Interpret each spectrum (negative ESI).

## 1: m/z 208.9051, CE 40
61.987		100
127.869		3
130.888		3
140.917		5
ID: Reads as inorganic or metal-containing ion. Eluted at 455 s.

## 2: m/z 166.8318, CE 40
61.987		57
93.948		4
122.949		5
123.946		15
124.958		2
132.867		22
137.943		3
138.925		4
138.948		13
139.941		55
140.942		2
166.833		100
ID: Reads as inorganic or metal-containing ion. Eluted at 453 s.

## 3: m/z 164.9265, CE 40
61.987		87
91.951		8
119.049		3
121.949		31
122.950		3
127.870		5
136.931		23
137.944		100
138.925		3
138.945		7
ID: Reads as inorganic or metal-containing ion. The spectrum may be mixed. Eluted at 463 s.

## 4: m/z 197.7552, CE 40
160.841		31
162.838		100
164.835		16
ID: Reads as inorganic or metal-containing ion. The spectrum may be mixed. Eluted at 464 s.

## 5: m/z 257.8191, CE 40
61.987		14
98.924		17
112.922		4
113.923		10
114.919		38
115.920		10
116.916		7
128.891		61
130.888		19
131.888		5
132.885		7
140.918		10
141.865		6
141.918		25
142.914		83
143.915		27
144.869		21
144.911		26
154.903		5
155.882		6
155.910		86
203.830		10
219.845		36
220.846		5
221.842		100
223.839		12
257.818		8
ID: Reads as inorganic or metal-containing ion. Eluted at 460 s.

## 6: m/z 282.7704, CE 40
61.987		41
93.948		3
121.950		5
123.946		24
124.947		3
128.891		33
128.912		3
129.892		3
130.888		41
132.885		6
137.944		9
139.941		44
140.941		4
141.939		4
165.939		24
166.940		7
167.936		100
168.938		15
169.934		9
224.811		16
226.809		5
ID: Reads as inorganic or metal-containing ion. Eluted at 453 s.

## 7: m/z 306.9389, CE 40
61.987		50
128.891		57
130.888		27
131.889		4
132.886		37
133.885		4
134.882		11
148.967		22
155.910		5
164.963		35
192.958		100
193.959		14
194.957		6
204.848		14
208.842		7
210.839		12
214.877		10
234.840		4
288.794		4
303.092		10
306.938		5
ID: Reads as inorganic or metal-containing ion. Eluted at 454 s.

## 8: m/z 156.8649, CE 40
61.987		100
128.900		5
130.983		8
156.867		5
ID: Reads as inorganic or metal-containing ion. The spectrum may be mixed. Eluted at 455 s.

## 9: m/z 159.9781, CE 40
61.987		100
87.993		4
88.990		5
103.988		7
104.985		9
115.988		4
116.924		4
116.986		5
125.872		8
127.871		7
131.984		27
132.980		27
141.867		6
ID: Reads as inorganic or metal-containing ion. The spectrum may be mixed. Eluted at 458 s.

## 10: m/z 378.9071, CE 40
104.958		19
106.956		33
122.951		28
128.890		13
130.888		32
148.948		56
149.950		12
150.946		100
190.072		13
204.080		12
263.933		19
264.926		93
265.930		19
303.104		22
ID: Reads as inorganic or metal-containing ion. Eluted at 463 s.

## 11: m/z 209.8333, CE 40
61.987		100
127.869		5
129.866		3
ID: Reads as inorganic or metal-containing ion. The spectrum may be mixed. Eluted at 457 s.

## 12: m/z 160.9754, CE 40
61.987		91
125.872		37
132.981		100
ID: Reads as inorganic or metal-containing ion. The spectrum may be mixed. Eluted at 455 s.

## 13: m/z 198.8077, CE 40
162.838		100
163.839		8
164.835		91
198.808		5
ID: Reads as inorganic or metal-containing ion. Eluted at 459 s.

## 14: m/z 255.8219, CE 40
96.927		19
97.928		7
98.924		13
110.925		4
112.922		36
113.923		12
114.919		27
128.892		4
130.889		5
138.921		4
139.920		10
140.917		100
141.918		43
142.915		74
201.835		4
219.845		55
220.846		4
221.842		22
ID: Reads as inorganic or metal-containing ion. The spectrum may be mixed. Eluted at 462 s.

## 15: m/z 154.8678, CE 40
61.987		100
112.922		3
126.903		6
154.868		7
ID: Reads as inorganic or metal-containing ion. The spectrum may be mixed. Eluted at 453 s.

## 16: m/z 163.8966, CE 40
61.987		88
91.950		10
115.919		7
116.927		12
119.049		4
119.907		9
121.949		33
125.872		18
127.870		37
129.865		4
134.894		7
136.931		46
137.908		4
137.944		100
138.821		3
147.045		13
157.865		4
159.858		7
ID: Reads as inorganic or metal-containing ion. The spectrum may be mixed. Eluted at 463 s.

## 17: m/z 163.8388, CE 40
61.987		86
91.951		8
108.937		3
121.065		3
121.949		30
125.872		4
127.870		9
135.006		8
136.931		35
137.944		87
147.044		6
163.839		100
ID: Reads as inorganic or metal-containing ion. Eluted at 453 s.

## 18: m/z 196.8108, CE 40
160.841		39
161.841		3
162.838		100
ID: Reads as inorganic or metal-containing ion. Eluted at 458 s.

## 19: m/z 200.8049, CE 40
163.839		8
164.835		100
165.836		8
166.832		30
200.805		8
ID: Reads as inorganic or metal-containing ion. Eluted at 459 s.

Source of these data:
Sample origin: Homo sapiens
Instrument: Thermo Orbitrap Exploris 120
Study design: Whole blood metabolomics of patients with maple syrup urine disease (BCKDHA mutation), patients after liver transplantation, and healthy controls. The design compares disease and post-transplant groups with healthy controls in positive and negative ion modes.
Method: negative ion mode, C18
Material: whole blood
This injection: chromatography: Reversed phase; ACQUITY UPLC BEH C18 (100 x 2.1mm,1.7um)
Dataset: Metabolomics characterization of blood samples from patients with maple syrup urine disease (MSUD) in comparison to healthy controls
